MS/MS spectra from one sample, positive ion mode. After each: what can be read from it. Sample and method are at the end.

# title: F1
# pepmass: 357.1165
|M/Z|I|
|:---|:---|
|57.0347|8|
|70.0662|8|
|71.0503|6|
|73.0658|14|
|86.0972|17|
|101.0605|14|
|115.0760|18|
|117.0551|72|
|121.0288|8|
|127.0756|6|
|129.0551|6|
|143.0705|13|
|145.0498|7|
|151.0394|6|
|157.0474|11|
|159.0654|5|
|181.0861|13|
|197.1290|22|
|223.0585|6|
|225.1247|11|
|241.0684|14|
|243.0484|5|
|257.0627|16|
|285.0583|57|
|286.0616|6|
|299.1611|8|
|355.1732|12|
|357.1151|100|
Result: Neutral losses: C6H8O6 to 181.0861. Small ions: 129.0551 C6H9O3+, 127.0756 C7H11O2+, 117.0551 C5H9O3+, 115.0760 C6H11O2+, 101.0605 C5H9O2+, 86.0972 C5H12N+. Often a marker: 86.0972 (leucine or isoleucine immonium); isomers are possible. Eluted at 241 s.

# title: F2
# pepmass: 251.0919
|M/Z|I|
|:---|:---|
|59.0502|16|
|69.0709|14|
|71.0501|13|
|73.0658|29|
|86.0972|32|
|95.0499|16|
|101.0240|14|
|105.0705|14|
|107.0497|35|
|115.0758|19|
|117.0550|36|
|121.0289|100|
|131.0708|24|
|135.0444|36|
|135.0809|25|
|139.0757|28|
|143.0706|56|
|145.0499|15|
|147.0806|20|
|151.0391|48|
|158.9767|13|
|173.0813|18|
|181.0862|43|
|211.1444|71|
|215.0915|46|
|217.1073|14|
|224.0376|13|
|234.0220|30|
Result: Small ions: 135.0809 C9H11O+, 131.0708 C6H11O3+, 117.0550 C5H9O3+, 115.0758 C6H11O2+, 107.0497 C7H7O+, 105.0705 C8H9+, 101.0240 C4H5O3+, 95.0499 C6H7O+, 86.0972 C5H12N+, 73.0658 C4H9O+, 71.0501 C4H7O+. Often a marker: 86.0972 (leucine or isoleucine immonium); isomers are possible. Eluted at 241 s.

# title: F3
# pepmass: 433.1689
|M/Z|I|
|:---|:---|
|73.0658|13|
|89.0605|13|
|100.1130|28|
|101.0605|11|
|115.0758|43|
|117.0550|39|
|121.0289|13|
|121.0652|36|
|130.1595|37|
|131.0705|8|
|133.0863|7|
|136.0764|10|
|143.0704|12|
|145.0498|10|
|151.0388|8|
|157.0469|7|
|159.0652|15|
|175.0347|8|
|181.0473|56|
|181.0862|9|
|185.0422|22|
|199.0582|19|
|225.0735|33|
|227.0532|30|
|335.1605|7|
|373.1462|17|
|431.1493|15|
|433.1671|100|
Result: Small ions: 136.0764 C8H10NO+, 133.0863 C6H13O3+, 131.0705 C6H11O3+, 130.1595 C8H20N+, 121.0652 C8H9O+, 117.0550 C5H9O3+, 115.0758 C6H11O2+, 101.0605 C5H9O2+, 100.1130 C6H14N+, 89.0605 C4H9O2+, 73.0658 C4H9O+. Often a marker: 136.0764 (tyrosine immonium), 89.0605 (polyethylene glycol unit); isomers are possible. Eluted at 242 s.

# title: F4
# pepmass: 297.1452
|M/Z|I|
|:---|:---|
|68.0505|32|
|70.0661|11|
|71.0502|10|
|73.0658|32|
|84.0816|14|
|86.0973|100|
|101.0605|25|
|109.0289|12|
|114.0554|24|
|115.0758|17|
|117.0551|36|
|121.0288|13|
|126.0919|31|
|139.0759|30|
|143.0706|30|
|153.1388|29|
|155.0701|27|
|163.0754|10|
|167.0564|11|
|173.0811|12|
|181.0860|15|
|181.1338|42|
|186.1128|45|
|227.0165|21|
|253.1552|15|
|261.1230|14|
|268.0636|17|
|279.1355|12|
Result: Neutral losses: H2O to 279.1355, CO2 to 253.1552. Candidate ion formulas, none certain: C14H21N2O5+ (81% of fragment height). Top candidate: [M+H]+ of C14H20N2O5. Assuming C14H21N2O5+: assigned ions: 279.1355 C14H19N2O4+, 261.1230 C14H17N2O3+, 253.1552 C13H21N2O3+, 186.1128 C9H16NO3+, 181.1338 C10H17N2O+, 181.0860 C10H13O3+, 173.0811 C8H13O4+, 163.0754 C10H11O2+, 155.0701 C8H11O3+, 153.1388 C9H17N2+, 139.0759 C8H11O2+, 126.0919 C7H12NO+, 121.0288 C7H5O2+, 117.0551 C5H9O3+, 115.0758 C6H11O2+, 114.0554 C5H8NO2+, 109.0289 C6H5O2+, 101.0605 C5H9O2+, 86.0973 C5H12N+, 84.0816 C5H10N+, 73.0658 C4H9O+, 71.0502 C4H7O+, 70.0661 C4H8N+, 68.0505 C4H6N+. Eluted at 242 s.

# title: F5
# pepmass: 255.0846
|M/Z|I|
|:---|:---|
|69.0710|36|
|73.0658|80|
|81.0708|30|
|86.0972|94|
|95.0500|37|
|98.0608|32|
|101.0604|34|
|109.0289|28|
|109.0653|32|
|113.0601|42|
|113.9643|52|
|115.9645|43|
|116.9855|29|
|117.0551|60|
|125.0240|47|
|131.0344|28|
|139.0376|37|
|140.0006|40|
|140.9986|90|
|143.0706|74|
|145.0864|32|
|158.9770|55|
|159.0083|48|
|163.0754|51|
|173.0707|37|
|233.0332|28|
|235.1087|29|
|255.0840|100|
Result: Small ions: 145.0864 C7H13O3+, 117.0551 C5H9O3+, 113.0601 C6H9O2+, 109.0653 C7H9O+, 101.0604 C5H9O2+, 98.0608 C5H8NO+, 95.0500 C6H7O+, 81.0708 C6H9+. Eluted at 243 s.

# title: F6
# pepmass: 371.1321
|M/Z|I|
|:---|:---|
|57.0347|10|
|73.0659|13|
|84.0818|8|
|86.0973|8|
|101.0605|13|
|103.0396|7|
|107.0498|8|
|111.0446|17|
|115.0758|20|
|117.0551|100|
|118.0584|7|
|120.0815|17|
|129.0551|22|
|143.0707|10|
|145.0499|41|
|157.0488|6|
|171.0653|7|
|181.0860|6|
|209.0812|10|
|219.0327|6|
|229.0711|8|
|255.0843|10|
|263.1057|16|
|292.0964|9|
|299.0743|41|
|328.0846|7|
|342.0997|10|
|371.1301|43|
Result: Small ions: 129.0551 C6H9O3+, 120.0815 C8H10N+, 117.0551 C5H9O3+, 115.0758 C6H11O2+, 111.0446 C6H7O2+, 107.0498 C7H7O+, 103.0396 C4H7O3+, 101.0605 C5H9O2+, 86.0973 C5H12N+, 84.0818 C5H10N+. Often a marker: 120.0815 (phenylalanine immonium); isomers are possible. Eluted at 243 s.

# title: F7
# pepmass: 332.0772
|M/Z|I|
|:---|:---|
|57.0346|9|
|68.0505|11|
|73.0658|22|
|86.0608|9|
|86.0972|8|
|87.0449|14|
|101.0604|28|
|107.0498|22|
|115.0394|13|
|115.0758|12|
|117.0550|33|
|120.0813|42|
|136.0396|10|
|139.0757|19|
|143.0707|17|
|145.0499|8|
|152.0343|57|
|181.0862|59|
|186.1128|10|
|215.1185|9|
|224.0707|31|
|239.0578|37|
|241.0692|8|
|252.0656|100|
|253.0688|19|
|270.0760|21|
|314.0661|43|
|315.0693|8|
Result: Candidate ion formulas, none certain: C16H14NO7+ (88% of fragment height). Top candidate: [M+H]+ of C16H13NO7. Assuming C16H14NO7+: fragment formulas: 314.0661 C16H12NO6+, 270.0760 C15H12NO4+, 252.0656 C15H10NO3+, 224.0707 C14H10NO2+, 152.0343 C7H6NO3+, 145.0499 C6H9O4+, 136.0396 C7H6NO2+, 120.0813 C8H10N+, 115.0394 C5H7O3+, 107.0498 C7H7O+, 87.0449 C4H7O2+, 86.0608 C4H8NO+, 68.0505 C4H6N+, 57.0346 C3H5O+. Eluted at 243 s.

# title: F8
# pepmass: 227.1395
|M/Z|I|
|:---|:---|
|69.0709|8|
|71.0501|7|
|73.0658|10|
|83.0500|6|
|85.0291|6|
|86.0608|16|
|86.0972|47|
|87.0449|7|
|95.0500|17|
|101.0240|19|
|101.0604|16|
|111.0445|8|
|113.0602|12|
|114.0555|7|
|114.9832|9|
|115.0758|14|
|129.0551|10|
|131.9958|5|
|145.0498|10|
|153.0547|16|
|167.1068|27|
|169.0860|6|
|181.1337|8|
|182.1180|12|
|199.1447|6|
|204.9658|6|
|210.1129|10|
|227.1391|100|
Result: Tentative composition C11H19N2O3+. Class: Carboxylic acids and derivatives. Eluted at 244 s.
Peak assignments: m/z 227.1391 C11H19N2O3+ (precursor); m/z 210.1129 C11H16NO3+ (NH3 lost); m/z 199.1447 C10H19N2O2+ (CO lost); m/z 182.1180 C10H16NO2+ (CH3NO lost); m/z 181.1337 C10H17N2O+ (CH2O2 lost); m/z 169.0860 C9H13O3+ (C2H6N2 lost); m/z 167.1068 C10H15O2+ (CH4N2O lost); m/z 153.0547 C8H9O3+ (C3H10N2 lost); m/z 129.0551 C6H9O3+ (C5H10N2 lost); m/z 115.0758 C6H11O2+ (C5H8N2O lost); m/z 114.0555 C5H8NO2+ (C6H11NO lost); m/z 113.0602 C6H9O2+ (C5H10N2O lost); m/z 111.0445 C6H7O2+ (C5H12N2O lost); m/z 101.0604 C5H9O2+ (C6H10N2O lost); m/z 101.0240 C4H5O3+ (C7H14N2 lost); m/z 95.0500 C6H7O+ (C5H12N2O2 lost); m/z 87.0449 C4H7O2+ (C7H12N2O lost); m/z 86.0972 C5H12N+ (C6H7NO3 lost); m/z 86.0608 C4H8NO+ (C7H11NO2 lost); m/z 85.0291 C4H5O2+ (C7H14N2O lost); m/z 83.0500 C5H7O+ (C6H12N2O2 lost); m/z 73.0658 C4H9O+ (C7H10N2O2 lost); m/z 71.0501 C4H7O+ (C7H12N2O2 lost); m/z 69.0709 C5H9+ (C6H10N2O3 lost)

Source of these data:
Sample origin: Fusarium fujikuroi
Acquired on: Q Exactive
Run details: medium: high-nitrogen ICI medium (60 mM NH4NO3); treatment: unconditioned medium control; material: culture extract
Project: Fusarium
